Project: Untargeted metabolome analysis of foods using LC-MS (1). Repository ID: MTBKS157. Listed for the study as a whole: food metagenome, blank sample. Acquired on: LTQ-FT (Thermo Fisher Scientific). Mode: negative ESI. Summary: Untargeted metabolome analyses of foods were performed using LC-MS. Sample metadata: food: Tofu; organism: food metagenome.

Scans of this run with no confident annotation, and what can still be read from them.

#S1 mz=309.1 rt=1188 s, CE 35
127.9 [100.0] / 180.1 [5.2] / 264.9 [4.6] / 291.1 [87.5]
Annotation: Tentative composition C14H17N2O6-.

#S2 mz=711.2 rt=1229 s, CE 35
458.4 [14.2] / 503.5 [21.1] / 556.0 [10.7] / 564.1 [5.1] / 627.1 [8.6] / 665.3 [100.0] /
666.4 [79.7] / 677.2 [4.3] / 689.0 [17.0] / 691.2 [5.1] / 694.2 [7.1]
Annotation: Tentative composition C25H43O23-.

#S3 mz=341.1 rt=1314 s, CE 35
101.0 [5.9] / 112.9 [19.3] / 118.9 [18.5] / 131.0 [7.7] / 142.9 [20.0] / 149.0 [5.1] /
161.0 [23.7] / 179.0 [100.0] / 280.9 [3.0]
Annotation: Tentative composition C12H21O11-.
